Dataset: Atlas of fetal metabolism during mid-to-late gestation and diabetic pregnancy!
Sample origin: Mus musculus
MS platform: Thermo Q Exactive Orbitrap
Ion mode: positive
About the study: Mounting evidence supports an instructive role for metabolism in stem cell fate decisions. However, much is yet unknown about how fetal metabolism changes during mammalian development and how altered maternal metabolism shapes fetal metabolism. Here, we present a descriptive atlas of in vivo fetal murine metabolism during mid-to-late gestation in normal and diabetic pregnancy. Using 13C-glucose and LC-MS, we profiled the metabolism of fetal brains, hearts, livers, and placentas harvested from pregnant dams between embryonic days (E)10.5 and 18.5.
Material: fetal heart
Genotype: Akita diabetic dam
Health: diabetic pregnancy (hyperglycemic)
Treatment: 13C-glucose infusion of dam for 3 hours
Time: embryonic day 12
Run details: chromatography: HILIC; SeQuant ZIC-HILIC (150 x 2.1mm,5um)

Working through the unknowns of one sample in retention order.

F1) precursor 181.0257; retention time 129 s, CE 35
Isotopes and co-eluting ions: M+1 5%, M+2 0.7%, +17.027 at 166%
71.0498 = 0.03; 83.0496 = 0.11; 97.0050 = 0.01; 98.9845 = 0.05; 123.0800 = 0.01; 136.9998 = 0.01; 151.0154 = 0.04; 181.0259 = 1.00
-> Ion C5H10O5P+, likely [M+H]+ of C5H9O5P; structure open. (p = 0.70).
Chance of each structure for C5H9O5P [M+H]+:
  O=P12OCC(CO)(CO1)CO2: 31%
  O=P1(O)OCC2(COC2)CO1 (in silico): 6%
  other: 63%
Peaks:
  181.0259 C5H10O5P+ precursor
  151.0154 C4H8O4P+ (CH2O lost)
  136.9998 C3H6O4P+ (C2H4O lost)
  98.9845 H4O4P+ (C5H6O lost)
  97.0050 CH6O3P+ (C4H4O2 lost)
  83.0496 C5H7O+ (H3PO4 lost)
  71.0498 C4H7O+

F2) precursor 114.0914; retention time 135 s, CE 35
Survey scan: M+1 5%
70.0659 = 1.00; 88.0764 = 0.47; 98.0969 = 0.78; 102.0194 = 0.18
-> Best ion formula, uncertain: C6H12NO+. (p = 0.76).
Chance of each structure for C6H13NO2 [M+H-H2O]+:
  4-(2-Hydroxyethyl)morpholine, OCCN1CCOCC1: 18%
  other: 82%
Peaks:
  88.0764 C4H10NO+ (C2H2 lost)
  70.0659 C4H8N+ (C2H4O lost)

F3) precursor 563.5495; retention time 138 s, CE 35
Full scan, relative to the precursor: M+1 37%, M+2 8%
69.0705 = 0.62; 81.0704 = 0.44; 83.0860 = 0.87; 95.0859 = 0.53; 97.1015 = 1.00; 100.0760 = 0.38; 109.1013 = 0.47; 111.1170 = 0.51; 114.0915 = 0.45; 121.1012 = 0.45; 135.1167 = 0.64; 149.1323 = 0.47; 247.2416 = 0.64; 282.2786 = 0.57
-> The ion is C36H71N2O2+. A better scan would help confirm this. (p = 0.98).
Peaks:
  282.2786 C18H36NO+
  247.2416 C18H31+
  149.1323 C11H17+
  135.1167 C10H15+
  121.1012 C9H13+
  114.0915 C6H12NO+
  111.1170 C8H15+
  109.1013 C8H13+
  100.0760 C5H10NO+
  97.1015 C7H13+
  95.0859 C7H11+
  83.0860 C6H11+
  81.0704 C6H9+
  69.0705 C5H9+

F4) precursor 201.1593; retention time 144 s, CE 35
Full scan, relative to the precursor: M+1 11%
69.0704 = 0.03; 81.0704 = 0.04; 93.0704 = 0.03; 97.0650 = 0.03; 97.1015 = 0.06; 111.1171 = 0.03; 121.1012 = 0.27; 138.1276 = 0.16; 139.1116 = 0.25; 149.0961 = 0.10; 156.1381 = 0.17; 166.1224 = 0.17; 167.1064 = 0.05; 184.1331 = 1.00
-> [M+H]+ of C10H20N2O2; best candidate, uncertain: decanediamide, NC(=O)CCCCCCCCC(N)=O. Class: Fatty Acyls. (p = 0.63).
Chance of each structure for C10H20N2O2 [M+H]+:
  decanediamide, NC(=O)CCCCCCCCC(N)=O: 63%
  2-methylnonanediamide, CC(CCCCCCC(N)=O)C(N)=O: 3%
  other: 34%
Peaks:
  184.1331 C10H18NO2+ (NH3 lost)
  166.1224 C10H16NO+ (H2O + NH3 lost)
  156.1381 C9H18NO+ (CH3NO lost)
  139.1116 C9H15O+ (CH6N2O lost)
  138.1276 C9H16N+ (CH5NO2 lost)
  121.1012 C9H13+ (CH8N2O2 lost)
  97.1015 C7H13+

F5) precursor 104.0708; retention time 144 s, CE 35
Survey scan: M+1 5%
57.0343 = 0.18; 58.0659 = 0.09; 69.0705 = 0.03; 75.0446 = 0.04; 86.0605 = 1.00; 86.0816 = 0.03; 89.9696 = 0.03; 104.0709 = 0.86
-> Tentatively 3-aminoisobutanoic acid, CC(CN)C(=O)O or a related isomer (C4H9NO2, [M+H]+). (p = 0.70).
Chance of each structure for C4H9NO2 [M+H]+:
  3-aminoisobutanoic acid, CC(CN)C(=O)O: 40%
  other: 60%
Peaks:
  104.0709 C4H10NO2+ precursor
  86.0605 C4H8NO+ (H2O lost)
  58.0659 C3H8N+ (CH2O2 lost)
  57.0343 C3H5O+ (CH5NO lost)

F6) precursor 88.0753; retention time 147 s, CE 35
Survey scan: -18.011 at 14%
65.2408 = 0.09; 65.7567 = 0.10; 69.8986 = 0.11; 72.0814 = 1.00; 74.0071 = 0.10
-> The ion is C4H10NO+.

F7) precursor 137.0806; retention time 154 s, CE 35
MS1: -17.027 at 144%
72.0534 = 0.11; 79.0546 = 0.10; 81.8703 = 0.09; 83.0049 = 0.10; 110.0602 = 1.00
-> Ion C5H13O4+, likely [M+H]+ of C5H12O4; structure open. Some main peaks are unassigned, so the spectrum may be mixed.

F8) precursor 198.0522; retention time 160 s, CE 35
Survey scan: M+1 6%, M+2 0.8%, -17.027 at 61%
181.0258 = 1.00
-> Best ion formula, uncertain: C5H13NO5P+. (p = 0.57).
Peaks:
  181.0258 C5H10O5P+ (NH3 lost)
